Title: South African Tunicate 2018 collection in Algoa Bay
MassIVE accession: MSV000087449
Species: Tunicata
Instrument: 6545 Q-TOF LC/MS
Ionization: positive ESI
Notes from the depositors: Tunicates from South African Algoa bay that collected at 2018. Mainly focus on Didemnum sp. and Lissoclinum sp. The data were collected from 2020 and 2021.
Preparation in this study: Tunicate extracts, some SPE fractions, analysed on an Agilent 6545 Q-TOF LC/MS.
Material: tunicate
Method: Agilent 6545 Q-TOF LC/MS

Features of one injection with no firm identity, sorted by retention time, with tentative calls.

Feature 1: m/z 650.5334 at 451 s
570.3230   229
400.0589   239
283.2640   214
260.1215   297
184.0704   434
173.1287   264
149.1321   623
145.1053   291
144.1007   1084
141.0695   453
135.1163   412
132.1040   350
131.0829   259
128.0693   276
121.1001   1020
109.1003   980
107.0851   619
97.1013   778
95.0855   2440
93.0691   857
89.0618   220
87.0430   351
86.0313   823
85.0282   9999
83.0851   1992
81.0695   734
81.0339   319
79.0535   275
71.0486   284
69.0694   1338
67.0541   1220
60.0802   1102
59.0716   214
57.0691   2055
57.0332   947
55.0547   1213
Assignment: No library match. Tentative formulas, best first: C39H72NO6+ (score 0.43, explains 84%). Low-mass fragments fit 149.1321 C11H17+, 109.1003 C8H13+, 107.0851 C8H11+, 97.1013 C7H13+, 95.0855 C7H11+, 93.0691 C7H9+, 85.0282 C4H5O2+, 83.0851 C6H11+, 81.0695 C6H9+, 69.0694 C5H9+, 67.0541 C5H7+, 60.0802 C3H10N+, 57.0691 C4H9+, 57.0332 C3H5O+, 55.0547 C4H7+. Commonly read as 85.0282 (the acylcarnitine marker), though other structures fit.

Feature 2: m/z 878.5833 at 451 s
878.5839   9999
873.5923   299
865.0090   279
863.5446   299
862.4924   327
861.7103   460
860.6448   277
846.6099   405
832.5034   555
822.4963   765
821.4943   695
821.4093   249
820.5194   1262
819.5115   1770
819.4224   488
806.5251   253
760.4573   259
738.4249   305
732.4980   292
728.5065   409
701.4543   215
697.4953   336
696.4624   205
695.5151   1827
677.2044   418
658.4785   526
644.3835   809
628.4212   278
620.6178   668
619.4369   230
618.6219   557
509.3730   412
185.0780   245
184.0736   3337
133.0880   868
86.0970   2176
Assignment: Ion formula probably C47H86NNaO10P+. Another ion of the same compound would help confirm this.
Assigned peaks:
  878.5839 C47H86NNaO10P+ precursor
  820.5194 C44H78NaO10P+•
  819.5115 C44H77NaO10P+
  701.4543 C39H67NaO7P+
  86.0970 C5H12N+

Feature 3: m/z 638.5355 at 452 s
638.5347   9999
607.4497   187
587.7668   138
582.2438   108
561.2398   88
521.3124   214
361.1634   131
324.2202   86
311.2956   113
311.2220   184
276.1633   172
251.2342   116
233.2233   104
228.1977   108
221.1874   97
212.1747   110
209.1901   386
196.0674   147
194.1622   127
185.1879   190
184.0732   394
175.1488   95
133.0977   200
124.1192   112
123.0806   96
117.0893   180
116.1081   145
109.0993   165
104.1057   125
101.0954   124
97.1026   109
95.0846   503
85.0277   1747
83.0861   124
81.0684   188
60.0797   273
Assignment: Ion formula probably C38H72NO6+.
Assigned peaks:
  638.5347 C38H72NO6+ precursor
  311.2956 C20H39O2+
  311.2220 C18H31O4+
  209.1901 C14H25O+
  175.1488 C13H19+
  123.0806 C8H11O+
  101.0954 C6H13O+
  95.0846 C7H11+
  85.0277 C4H5O2+
  83.0861 C6H11+

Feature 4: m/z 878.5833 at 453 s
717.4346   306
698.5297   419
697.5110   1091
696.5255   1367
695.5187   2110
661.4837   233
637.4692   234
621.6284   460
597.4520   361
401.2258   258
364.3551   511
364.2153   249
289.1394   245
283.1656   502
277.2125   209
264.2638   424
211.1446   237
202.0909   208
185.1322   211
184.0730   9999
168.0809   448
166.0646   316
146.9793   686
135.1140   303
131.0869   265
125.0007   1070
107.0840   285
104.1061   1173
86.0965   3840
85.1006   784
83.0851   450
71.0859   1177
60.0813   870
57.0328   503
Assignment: Ion formula probably C47H86NNaO10P+. Another ion of the same compound would help confirm this.
Assigned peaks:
  168.0809 C12H10N+
  104.1061 C5H14NO+
  86.0965 C5H12N+
  85.1006 C6H13+
  83.0851 C6H11+
  71.0859 C5H11+
  60.0813 C3H10N+
  57.0328 C3H5O+

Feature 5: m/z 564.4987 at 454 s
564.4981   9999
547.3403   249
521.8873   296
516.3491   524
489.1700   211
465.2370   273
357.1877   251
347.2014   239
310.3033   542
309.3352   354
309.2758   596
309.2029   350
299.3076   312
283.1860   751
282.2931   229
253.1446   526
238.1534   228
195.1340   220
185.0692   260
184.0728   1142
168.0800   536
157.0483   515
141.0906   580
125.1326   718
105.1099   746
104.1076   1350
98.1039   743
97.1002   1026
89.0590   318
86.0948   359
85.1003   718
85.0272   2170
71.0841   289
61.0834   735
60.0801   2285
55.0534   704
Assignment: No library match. No formula scored well. Low-mass fragments fit 125.1326 C9H17+, 104.1076 C5H14NO+, 97.1002 C7H13+, 89.0590 C4H9O2+, 85.1003 C6H13+, 60.0801 C3H10N+, 55.0534 C4H7+. Commonly read as 104.1076 (choline), though other structures fit.

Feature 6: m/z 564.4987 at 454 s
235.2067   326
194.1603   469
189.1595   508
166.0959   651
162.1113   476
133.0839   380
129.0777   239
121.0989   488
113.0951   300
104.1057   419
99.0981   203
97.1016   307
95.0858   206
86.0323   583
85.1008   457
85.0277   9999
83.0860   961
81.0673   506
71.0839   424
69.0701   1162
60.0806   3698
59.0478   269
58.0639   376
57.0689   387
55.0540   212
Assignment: Ion formula probably C35H66NO4+.
Assigned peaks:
  85.1008 C6H13+
  85.0277 C4H5O2+
  83.0860 C6H11+
  69.0701 C5H9+
  60.0806 C3H10N+

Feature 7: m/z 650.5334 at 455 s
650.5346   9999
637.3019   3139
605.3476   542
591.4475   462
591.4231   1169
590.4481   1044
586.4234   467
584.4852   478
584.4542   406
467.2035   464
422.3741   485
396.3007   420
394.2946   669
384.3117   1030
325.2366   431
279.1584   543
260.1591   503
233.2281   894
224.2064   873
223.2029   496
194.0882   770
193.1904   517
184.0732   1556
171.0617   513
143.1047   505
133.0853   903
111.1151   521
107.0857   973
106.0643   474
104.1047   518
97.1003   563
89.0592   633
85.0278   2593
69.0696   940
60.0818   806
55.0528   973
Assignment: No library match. No formula scored well. Low-mass fragments fit 107.0857 C8H11+, 106.0643 C7H8N+, 97.1003 C7H13+, 89.0592 C4H9O2+, 85.0278 C4H5O2+, 69.0696 C5H9+. Commonly read as 89.0592 (polyethylene glycol unit), 85.0278 (the acylcarnitine marker), though other structures fit.

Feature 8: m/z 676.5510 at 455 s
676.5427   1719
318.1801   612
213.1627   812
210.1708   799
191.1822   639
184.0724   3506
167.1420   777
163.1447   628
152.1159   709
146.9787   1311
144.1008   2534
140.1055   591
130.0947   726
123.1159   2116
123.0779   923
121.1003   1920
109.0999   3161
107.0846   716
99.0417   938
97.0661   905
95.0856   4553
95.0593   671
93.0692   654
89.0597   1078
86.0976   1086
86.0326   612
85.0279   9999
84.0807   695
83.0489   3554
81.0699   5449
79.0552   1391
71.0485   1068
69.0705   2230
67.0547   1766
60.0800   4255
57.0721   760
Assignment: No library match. No formula scored well. Low-mass fragments fit 123.1159 C9H15+, 121.1003 C9H13+, 107.0846 C8H11+, 95.0856 C7H11+, 93.0692 C7H9+, 89.0597 C4H9O2+, 85.0279 C4H5O2+, 84.0807 C5H10N+, 81.0699 C6H9+, 69.0705 C5H9+, 67.0547 C5H7+, 60.0800 C3H10N+. Commonly read as 85.0279 (the acylcarnitine marker), though other structures fit.

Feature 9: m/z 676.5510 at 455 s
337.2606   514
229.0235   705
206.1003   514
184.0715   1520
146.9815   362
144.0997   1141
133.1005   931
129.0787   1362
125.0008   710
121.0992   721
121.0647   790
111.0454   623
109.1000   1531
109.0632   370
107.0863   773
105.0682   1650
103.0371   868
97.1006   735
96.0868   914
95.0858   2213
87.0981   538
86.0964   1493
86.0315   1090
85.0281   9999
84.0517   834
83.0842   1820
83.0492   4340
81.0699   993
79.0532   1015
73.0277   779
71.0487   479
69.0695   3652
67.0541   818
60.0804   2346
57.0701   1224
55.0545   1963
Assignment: Ion formula probably C41H74NO6+.
Assigned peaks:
  133.1005 C10H13+
  121.0647 C8H9O+
  107.0863 C8H11+
  97.1006 C7H13+
  95.0858 C7H11+
  86.0964 C5H12N+
  85.0281 C4H5O2+
  83.0492 C5H7O+
  81.0699 C6H9+
  79.0532 C6H7+
  73.0277 C3H5O2+
  71.0487 C4H7O+
  69.0695 C5H9+
  67.0541 C5H7+
  60.0804 C3H10N+
  57.0701 C4H9+
  55.0545 C4H7+

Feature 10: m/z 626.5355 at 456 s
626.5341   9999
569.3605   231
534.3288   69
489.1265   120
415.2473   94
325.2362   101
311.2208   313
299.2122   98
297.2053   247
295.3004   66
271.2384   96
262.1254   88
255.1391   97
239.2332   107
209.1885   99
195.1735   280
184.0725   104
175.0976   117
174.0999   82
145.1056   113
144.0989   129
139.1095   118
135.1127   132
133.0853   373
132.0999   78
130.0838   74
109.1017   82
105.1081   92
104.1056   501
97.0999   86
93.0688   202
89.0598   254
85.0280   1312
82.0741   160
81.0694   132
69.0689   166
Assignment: Ion formula probably C37H72NO6+. This spectrum alone may not be enough to confirm it.
Assigned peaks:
  626.5341 C37H72NO6+ precursor
  325.2362 C19H33O4+
  311.2208 C18H31O4+
  297.2053 C17H29O4+
  295.3004 C20H39O+
  255.1391 C17H19O2+
  195.1735 C13H23O+
  109.1017 C8H13+
  93.0688 C7H9+
  85.0280 C4H5O2+
  81.0694 C6H9+
  69.0689 C5H9+

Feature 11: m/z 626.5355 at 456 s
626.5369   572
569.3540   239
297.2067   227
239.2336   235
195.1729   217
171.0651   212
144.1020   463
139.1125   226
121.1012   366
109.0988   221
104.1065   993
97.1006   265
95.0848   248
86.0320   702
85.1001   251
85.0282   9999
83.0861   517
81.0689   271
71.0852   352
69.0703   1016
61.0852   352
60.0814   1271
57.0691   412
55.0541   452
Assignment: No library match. Tentative formulas, best first: C37H72NO6+ (score 0.83, explains 81%). If C37H72NO6+: peaks explained: 85.0282 C4H5O2+, 83.0861 C6H11+, 69.0703 C5H9+, 57.0691 C4H9+, 55.0541 C4H7+.

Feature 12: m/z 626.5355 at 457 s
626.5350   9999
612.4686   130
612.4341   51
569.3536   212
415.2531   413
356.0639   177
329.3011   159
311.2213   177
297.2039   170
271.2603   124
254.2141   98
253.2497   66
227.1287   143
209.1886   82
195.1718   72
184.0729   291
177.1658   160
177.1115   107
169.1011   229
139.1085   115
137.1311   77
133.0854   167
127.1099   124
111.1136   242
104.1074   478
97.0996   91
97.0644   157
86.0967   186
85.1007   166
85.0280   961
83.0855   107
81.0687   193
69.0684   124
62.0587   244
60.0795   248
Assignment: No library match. No formula scored well. Low-mass fragments fit 169.1011 C13H13+, 104.1074 C5H14NO+, 86.0967 C5H12N+, 85.1007 C6H13+, 85.0280 C4H5O2+, 83.0855 C6H11+. Commonly read as 104.1074 (choline), 85.0280 (the acylcarnitine marker), though other structures fit.

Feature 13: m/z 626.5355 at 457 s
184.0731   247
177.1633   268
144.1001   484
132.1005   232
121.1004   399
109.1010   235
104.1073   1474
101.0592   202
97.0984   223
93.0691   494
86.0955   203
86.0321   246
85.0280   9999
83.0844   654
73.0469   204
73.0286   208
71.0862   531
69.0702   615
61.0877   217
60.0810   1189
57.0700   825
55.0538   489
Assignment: Ion formula probably C37H72NO6+. This spectrum alone may not be enough to confirm it.
Assigned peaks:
  93.0691 C7H9+
  85.0280 C4H5O2+
  71.0862 C5H11+
  69.0702 C5H9+
  57.0700 C4H9+
  55.0538 C4H7+

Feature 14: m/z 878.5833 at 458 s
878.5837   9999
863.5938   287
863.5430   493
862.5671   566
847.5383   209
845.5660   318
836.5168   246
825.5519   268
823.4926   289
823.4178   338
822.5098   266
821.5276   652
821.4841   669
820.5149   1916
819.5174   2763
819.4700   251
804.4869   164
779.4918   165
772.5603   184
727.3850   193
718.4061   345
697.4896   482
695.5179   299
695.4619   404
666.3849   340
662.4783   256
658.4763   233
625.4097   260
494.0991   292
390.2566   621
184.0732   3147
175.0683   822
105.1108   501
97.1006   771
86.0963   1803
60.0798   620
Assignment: Ion formula probably C47H86NNaO10P+. Another ion of the same compound would help confirm this.
Assigned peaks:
  878.5837 C47H86NNaO10P+ precursor
  862.5671 C47H84NaO10P+•
  821.5276 C44H79NaO10P+
  819.5174 C44H77NaO10P+
  666.3849 C34H60NaO9P+•
  658.4763 C34H70NNaO7P+
  97.1006 C7H13+
  86.0963 C5H12N+
  60.0798 C3H10N+

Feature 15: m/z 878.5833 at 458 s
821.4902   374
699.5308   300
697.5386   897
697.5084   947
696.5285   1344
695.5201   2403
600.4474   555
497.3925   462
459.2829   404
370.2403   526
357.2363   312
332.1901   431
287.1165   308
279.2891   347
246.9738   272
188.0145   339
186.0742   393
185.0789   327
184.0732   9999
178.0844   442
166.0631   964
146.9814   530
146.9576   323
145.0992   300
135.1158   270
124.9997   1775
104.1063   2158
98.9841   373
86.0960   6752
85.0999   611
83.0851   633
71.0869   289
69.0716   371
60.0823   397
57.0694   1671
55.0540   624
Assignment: Ion formula probably C47H86NNaO10P+. Another ion of the same compound would help confirm this.
Assigned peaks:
  178.0844 C8H13NNaO2+
  146.9814 C2H5NaO4P+
  104.1063 C5H14NO+
  86.0960 C5H12N+
  83.0851 C6H11+
  57.0694 C4H9+
  55.0540 C4H7+
